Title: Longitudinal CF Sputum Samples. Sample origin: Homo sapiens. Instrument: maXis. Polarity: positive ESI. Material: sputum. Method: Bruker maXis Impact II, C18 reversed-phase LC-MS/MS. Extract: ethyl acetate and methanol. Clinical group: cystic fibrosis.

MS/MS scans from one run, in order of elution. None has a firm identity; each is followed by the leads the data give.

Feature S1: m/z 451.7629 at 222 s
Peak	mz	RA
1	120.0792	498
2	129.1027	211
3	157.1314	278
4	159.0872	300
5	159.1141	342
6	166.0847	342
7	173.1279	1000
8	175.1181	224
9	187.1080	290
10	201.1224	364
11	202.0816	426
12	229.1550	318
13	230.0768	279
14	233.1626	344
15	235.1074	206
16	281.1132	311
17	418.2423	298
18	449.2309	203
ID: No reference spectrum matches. No confident formula. By mass alone: 120.0792 C8H10N+.

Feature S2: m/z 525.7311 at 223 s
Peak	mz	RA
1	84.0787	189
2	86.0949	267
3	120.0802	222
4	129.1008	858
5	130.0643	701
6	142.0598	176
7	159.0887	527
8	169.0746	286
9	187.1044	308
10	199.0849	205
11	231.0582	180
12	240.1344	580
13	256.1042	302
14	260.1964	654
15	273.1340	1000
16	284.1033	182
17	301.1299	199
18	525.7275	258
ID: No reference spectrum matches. No confident formula. By mass alone: 142.0598 C5H8N3O2+, 130.0643 C9H8N+, 120.0802 C8H10N+.

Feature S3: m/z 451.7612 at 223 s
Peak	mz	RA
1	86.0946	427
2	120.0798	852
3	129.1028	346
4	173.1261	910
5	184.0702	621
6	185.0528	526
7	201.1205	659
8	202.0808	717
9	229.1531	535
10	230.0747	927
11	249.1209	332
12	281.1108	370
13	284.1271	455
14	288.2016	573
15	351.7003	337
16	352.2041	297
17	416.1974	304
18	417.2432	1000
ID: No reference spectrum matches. No confident formula. By mass alone: 120.0798 C8H10N+.

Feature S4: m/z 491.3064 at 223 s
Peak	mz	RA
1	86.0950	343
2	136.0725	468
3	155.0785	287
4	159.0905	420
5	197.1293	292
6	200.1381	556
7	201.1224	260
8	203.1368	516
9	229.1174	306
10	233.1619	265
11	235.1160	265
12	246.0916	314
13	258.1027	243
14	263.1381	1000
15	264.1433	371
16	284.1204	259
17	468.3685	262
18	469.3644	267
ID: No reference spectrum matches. No confident formula. By mass alone: 159.0905 C10H11N2+, 86.0950 C5H12N+.

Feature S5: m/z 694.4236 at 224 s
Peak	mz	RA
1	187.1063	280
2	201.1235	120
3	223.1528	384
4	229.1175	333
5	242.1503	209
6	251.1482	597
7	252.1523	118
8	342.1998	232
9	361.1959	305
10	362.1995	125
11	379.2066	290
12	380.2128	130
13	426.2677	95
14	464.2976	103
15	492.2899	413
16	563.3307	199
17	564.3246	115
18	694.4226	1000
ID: Likely formula C32H55N9O8 ([M+H]+, ion C32H56N9O8+). Confidence 0.90.
Annotated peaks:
  694.4226: C32H56N9O8+ precursor
  464.2976: C26H42NO6+
  187.1063: C8H15N2O3+

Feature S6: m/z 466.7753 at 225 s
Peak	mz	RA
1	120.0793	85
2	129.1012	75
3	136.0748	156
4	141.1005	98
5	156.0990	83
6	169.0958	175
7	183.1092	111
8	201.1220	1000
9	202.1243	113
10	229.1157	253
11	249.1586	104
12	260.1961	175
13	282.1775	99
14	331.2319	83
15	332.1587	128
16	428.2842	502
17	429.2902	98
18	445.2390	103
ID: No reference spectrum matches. No confident formula. By mass alone: 120.0793 C8H10N+.

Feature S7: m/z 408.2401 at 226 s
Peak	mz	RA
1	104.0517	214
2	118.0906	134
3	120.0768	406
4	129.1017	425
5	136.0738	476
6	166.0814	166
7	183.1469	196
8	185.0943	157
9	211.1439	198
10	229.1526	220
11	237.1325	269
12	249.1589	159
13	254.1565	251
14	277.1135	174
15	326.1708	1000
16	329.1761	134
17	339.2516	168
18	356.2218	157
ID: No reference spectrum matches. No confident formula. By mass alone: 129.1017 C6H13N2O+.

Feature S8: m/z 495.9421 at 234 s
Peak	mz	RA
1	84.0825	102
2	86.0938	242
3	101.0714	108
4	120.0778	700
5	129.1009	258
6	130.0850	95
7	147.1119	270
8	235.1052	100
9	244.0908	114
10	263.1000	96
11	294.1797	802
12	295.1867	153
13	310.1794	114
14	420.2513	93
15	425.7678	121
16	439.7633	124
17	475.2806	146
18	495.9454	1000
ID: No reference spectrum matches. No confident formula. By mass alone: 147.1119 C6H15N2O2+.
